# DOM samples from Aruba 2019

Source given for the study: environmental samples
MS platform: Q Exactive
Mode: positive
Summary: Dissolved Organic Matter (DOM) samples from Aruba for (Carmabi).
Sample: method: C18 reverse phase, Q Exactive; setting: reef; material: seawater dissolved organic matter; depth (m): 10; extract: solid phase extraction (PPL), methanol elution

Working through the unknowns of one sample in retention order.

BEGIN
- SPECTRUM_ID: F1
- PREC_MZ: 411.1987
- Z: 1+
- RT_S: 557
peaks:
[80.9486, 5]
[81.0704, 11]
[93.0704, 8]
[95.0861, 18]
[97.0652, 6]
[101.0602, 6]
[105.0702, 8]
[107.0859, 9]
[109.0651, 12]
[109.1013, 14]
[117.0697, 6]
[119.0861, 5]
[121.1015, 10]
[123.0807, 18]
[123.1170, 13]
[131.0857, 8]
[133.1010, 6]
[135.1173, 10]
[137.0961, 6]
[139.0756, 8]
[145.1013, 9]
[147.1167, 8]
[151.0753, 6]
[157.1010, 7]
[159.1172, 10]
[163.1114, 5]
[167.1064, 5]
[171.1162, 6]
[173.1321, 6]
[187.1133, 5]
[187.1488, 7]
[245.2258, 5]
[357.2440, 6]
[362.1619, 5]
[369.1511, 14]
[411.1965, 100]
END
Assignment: By mass alone: 159.1172 C12H15+, 157.1010 C12H13+, 147.1167 C11H15+, 145.1013 C11H13+, 139.0756 C8H11O2+, 137.0961 C9H13O+, 135.1173 C10H15+, 133.1010 C10H13+, 131.0857 C10H11+, 123.1170 C9H15+, 123.0807 C8H11O+, 121.1015 C9H13+, 119.0861 C9H11+, 117.0697 C9H9+, 109.1013 C8H13+, 109.0651 C7H9O+, 107.0859 C8H11+, 105.0702 C8H9+, 101.0602 C5H9O2+, 97.0652 C6H9O+, 95.0861 C7H11+, 93.0704 C7H9+, 81.0704 C6H9+.

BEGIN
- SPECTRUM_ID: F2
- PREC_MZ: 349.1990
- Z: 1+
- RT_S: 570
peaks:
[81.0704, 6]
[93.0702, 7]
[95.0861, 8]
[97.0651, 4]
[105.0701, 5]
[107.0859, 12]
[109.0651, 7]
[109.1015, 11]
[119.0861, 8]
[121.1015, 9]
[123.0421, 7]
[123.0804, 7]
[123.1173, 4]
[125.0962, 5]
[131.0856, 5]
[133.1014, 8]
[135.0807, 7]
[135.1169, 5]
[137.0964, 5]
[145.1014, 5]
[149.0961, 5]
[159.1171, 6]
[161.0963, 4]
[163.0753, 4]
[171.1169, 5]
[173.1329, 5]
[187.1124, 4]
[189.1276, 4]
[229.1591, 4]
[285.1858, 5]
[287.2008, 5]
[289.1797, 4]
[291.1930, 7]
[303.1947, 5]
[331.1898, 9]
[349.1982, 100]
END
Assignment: Mass differences fit H2O to 331.1898, CH2O2 to 303.1947, C2H4O2 to 289.1797. By mass alone: 173.1329 C13H17+, 171.1169 C13H15+, 159.1171 C12H15+, 149.0961 C10H13O+, 145.1014 C11H13+, 137.0964 C9H13O+, 135.1169 C10H15+, 135.0807 C9H11O+, 133.1014 C10H13+, 131.0856 C10H11+, 125.0962 C8H13O+, 123.1173 C9H15+, 123.0804 C8H11O+, 121.1015 C9H13+, 119.0861 C9H11+, 109.1015 C8H13+, 109.0651 C7H9O+, 107.0859 C8H11+, 105.0701 C8H9+, 97.0651 C6H9O+, 95.0861 C7H11+, 93.0702 C7H9+, 81.0704 C6H9+.

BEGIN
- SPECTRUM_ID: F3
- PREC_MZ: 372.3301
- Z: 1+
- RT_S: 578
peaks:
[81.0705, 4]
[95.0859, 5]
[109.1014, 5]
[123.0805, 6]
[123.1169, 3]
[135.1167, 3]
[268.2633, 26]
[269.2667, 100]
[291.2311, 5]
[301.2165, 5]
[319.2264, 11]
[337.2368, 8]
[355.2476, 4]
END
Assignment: By mass alone: 123.0805 C8H11O+, 109.1014 C8H13+, 95.0859 C7H11+.

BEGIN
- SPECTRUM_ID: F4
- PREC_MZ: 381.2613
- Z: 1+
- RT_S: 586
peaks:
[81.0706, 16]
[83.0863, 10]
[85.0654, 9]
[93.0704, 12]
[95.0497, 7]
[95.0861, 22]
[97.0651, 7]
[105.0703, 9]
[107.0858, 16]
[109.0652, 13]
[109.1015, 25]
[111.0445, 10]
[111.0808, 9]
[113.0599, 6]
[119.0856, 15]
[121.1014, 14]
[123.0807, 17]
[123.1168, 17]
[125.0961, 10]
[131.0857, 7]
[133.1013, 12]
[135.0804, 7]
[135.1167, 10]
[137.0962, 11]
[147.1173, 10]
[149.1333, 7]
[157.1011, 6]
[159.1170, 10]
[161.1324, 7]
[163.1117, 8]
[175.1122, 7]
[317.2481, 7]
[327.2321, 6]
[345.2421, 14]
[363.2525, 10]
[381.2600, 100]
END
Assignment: C20H38NaO5+; most likely C20H38O5 as [M+Na]+. No structure assigned. Another ion of the same compound would help confirm this.
Peak assignments: 381.2600 precursor | 175.1122 C12H15O+ | 163.1117 C11H15O+ | 161.1324 C12H17+ | 159.1170 C12H15+ | 157.1011 C12H13+ | 149.1333 C11H17+ | 147.1173 C11H15+ | 137.0962 C9H13O+ | 135.1167 C10H15+ | 135.0804 C9H11O+ | 133.1013 C10H13+ | 131.0857 C10H11+ | 125.0961 C8H13O+ | 123.1168 C9H15+ | 123.0807 C8H11O+ | 121.1014 C9H13+ | 119.0856 C9H11+ | 113.0599 C6H9O2+ | 111.0808 C7H11O+ | 111.0445 C6H7O2+ | 109.1015 C8H13+ | 109.0652 C7H9O+ | 107.0858 C8H11+ | 105.0703 C8H9+ | 97.0651 C6H9O+ | 95.0861 C7H11+ | 95.0497 C6H7O+ | 93.0704 C7H9+ | 85.0654 C5H9O+ | 83.0863 C6H11+ | 81.0706 C6H9+

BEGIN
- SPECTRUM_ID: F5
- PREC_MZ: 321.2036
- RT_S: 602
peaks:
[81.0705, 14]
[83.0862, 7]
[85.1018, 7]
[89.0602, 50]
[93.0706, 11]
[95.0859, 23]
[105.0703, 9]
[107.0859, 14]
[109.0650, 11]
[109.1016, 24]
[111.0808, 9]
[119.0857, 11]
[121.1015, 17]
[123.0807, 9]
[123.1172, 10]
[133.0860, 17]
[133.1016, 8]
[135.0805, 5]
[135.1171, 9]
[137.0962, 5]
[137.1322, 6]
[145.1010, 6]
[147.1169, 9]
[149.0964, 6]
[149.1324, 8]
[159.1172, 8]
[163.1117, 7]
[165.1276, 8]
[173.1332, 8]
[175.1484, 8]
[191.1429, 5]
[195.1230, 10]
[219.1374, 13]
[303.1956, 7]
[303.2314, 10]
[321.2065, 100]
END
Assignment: Tentative formulas, best first: C17H30NaO4+ (score 0.20, explains 82%). By mass alone: 165.1276 C11H17O+, 149.1324 C11H17+, 137.1322 C10H17+, 137.0962 C9H13O+, 135.1171 C10H15+, 133.0860 C6H13O3+, 123.1172 C9H15+, 123.0807 C8H11O+, 121.1015 C9H13+, 119.0857 C9H11+, 111.0808 C7H11O+, 109.1016 C8H13+, 109.0650 C7H9O+, 107.0859 C8H11+, 105.0703 C8H9+, 95.0859 C7H11+, 89.0602 C4H9O2+, 85.1018 C6H13+, 81.0705 C6H9+. Often a marker: 133.0860 (polyethylene glycol unit), 89.0602 (polyethylene glycol unit); isomers are possible.

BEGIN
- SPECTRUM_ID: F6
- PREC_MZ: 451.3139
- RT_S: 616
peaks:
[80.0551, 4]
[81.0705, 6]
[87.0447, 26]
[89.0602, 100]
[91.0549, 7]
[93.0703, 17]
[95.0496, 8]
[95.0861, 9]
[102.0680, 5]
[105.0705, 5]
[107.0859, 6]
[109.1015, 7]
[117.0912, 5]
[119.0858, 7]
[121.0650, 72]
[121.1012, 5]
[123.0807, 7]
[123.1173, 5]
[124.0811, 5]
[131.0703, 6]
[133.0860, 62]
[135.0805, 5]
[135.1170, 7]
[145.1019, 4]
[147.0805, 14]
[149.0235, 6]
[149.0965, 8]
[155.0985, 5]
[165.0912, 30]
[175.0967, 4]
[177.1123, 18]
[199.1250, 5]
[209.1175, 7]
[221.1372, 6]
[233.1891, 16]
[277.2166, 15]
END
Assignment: By mass alone: 165.0912 C10H13O2+, 149.0965 C10H13O+, 135.1170 C10H15+, 135.0805 C9H11O+, 133.0860 C6H13O3+, 131.0703 C6H11O3+, 123.1173 C9H15+, 123.0807 C8H11O+, 121.0650 C8H9O+, 119.0858 C9H11+, 109.1015 C8H13+, 107.0859 C8H11+, 95.0861 C7H11+, 95.0496 C6H7O+, 93.0703 C7H9+, 91.0549 C7H7+, 89.0602 C4H9O2+, 87.0447 C4H7O2+. Often a marker: 133.0860 (polyethylene glycol unit), 89.0602 (polyethylene glycol unit); isomers are possible.

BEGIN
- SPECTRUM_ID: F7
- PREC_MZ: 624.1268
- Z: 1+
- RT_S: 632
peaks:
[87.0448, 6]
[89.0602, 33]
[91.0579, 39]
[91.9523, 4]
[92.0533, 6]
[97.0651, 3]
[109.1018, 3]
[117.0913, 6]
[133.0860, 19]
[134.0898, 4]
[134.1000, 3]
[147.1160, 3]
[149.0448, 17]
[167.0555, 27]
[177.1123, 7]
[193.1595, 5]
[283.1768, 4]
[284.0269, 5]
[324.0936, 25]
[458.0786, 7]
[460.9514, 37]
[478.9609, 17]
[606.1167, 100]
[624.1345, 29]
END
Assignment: Mass differences fit H2O to 606.1167. By mass alone: 149.0448 C5H9O5+, 133.0860 C6H13O3+, 117.0913 C6H13O2+, 89.0602 C4H9O2+. Often a marker: 133.0860 (polyethylene glycol unit), 89.0602 (polyethylene glycol unit); isomers are possible.

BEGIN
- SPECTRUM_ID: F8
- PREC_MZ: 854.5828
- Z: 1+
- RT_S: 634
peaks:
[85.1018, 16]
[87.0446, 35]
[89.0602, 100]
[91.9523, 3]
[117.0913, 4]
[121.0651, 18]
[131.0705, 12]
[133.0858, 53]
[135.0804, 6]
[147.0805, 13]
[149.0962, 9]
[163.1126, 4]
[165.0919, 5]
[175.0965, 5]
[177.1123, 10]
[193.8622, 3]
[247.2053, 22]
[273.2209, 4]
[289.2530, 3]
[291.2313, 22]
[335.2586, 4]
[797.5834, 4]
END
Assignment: Tentatively CCCCCCCCCc1ccc(OCCOCCOCCOCCOCCOCCOCCOCCOCCOCCOCCOCCOCCOCCO)cc1 or a related isomer (C43H80O15, [M+NH4]+).
Peak assignments: 273.2209 C19H29O+ | 247.2053 C17H27O+ | 177.1123 C8H17O4+ | 175.0965 C8H15O4+ | 165.0919 C10H13O2+ | 163.1126 C11H15O+ | 149.0962 C10H13O+ | 147.0805 C10H11O+ | 135.0804 C9H11O+ | 133.0858 C6H13O3+ | 131.0705 C6H11O3+ | 121.0651 C8H9O+ | 89.0602 C4H9O2+ | 87.0446 C4H7O2+ | 85.1018 C6H13+
Structure candidates for C43H80O15 [M+NH4]+, most likely first: CCCCCCCCCc1ccc(OCCOCCOCCOCCOCCOCCOCCOCCOCCOCCOCCOCCOCCOCCO)cc1 (0.33) | CCC(C)CCC(CC)c1ccc(OCCOCCOCCOCCOCCOCCOCCOCCOCCOCCOCCOCCOCCOCCO)cc1 (0.06) | CCCCCCC(C)(C)c1ccc(OCCOCCOCCOCCOCCOCCOCCOCCOCCOCCOCCOCCOCCOCCO)cc1 (0.04) | none of these (0.57)

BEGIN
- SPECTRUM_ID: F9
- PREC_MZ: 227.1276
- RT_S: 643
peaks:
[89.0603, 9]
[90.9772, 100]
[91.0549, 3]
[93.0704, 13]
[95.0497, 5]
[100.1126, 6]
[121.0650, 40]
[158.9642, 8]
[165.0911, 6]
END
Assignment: Best ion formula, uncertain: C12H19O4+. Much of the strong signal is not assigned to this ion.

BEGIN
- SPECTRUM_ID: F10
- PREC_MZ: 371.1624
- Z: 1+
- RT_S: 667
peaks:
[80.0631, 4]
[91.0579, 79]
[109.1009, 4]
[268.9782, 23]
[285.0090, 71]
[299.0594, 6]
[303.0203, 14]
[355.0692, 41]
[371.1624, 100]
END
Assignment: Likely siloxane background ion.

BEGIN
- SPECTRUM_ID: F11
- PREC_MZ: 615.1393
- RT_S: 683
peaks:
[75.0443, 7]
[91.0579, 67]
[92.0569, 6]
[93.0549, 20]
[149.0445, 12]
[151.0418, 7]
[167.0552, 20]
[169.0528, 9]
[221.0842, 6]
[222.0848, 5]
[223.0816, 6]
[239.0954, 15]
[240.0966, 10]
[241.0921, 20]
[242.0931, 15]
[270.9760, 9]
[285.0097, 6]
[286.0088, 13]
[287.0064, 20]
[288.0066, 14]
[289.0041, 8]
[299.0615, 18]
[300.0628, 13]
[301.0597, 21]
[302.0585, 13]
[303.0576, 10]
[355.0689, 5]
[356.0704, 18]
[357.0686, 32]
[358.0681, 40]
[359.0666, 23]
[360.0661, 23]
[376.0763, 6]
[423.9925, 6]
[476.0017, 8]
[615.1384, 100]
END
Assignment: By mass alone: 149.0445 C5H9O5+, 93.0549 C3H9O3+, 75.0443 C3H7O2+.

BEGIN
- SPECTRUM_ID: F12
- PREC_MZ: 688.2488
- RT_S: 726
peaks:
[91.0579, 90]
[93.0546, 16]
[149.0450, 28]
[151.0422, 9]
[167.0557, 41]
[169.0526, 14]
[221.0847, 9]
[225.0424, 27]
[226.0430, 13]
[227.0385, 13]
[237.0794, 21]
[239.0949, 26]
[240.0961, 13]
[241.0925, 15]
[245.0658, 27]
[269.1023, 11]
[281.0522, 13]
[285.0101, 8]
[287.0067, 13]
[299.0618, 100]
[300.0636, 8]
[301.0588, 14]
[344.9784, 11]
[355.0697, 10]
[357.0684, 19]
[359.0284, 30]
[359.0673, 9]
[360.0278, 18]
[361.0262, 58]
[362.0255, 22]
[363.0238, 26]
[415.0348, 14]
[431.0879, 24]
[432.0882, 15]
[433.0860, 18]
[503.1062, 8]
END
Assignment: By mass alone: 149.0450 C5H9O5+, 93.0546 C3H9O3+.

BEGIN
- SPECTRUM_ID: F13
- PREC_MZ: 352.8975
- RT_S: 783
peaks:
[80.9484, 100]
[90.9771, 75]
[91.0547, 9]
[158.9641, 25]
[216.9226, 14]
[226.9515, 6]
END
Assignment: Likely inorganic or metal-containing ion.

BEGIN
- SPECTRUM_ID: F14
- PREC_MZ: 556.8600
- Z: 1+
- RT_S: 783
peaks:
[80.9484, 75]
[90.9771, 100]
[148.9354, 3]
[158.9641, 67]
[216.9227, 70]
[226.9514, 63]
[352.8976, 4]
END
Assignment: Likely inorganic or metal-containing ion.
